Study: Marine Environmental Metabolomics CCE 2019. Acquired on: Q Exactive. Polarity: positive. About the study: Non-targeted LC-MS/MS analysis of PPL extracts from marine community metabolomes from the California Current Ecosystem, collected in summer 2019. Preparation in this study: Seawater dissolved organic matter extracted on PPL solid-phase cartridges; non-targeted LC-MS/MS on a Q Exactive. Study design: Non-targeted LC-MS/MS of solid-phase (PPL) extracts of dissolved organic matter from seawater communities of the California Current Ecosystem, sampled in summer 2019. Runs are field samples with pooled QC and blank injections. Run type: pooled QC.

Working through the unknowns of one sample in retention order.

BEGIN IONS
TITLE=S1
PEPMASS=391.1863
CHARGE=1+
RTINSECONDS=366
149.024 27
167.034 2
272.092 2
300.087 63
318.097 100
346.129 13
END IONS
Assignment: Mass differences fit C2H7N to 346.129. Formula candidates: C20H27N2O6+ (73% of fragment height). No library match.

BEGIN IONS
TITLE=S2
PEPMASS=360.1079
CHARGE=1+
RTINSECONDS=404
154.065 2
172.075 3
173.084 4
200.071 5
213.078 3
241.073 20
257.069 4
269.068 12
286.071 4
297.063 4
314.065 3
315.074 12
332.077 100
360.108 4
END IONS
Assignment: Mass differences fit C2H4 to 332.077. Formula candidates: C18H18NO7+ (87% of fragment height). If right, neutral C18H17NO7, [M+H]+. Assuming C18H18NO7+: fragments: 332.077 C16H14NO7+, 286.071 C15H12NO5+, 200.071 C12H10NO2+. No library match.

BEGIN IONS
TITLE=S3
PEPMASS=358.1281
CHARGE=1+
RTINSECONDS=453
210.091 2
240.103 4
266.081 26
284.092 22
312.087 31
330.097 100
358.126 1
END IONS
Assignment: Ion C19H20NO6+, likely [M+H]+ of C19H19NO6; structure open.
Assigned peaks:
358.126: C19H20NO6+ precursor
330.097: C17H16NO6+
312.087: C17H14NO5+
284.092: C16H14NO4+
266.081: C16H12NO3+
Possible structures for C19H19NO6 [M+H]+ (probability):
CCOC(=O)c1cn2c(cc1=O)-c1cc3c(cc1CC2)OCC(O)CO3 10%
none of these 90%

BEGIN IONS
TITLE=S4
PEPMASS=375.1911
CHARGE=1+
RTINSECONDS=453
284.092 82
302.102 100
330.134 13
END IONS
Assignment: Ion formula probably C20H27N2O5+.
Assigned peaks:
330.134: C18H20NO5+
302.102: C16H16NO5+
Possible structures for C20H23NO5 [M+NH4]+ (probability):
CCOC(=O)c1c(C)nc(C)c(C(=O)OCC)c1-c1ccc(OC)cc1 15%
none of these 85%

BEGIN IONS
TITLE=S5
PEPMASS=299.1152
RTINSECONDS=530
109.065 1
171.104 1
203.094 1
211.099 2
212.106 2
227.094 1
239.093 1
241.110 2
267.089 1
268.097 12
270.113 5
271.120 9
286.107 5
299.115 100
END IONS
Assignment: Mass differences fit CO to 271.120, CH4O to 267.089. Low-mass fragments fit 109.065 C7H9O+. Formula: undetermined. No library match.

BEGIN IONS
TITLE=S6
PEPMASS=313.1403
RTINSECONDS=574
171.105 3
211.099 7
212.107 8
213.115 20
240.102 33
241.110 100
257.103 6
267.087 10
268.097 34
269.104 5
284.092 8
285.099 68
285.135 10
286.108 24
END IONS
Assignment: Likely metal adduct ion.

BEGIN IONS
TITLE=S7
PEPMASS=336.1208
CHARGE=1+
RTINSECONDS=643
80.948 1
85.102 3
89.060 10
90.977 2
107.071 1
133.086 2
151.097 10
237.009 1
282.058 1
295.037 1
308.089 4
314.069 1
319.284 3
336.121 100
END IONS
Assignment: Ion formula probably C18H19NNaO4+.

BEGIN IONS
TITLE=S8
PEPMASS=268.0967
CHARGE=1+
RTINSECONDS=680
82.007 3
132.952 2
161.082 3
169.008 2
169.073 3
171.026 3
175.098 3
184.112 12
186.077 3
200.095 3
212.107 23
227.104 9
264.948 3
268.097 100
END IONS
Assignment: Ion formula C16H14NO3+; adduct and structure open. A better scan would help confirm this.
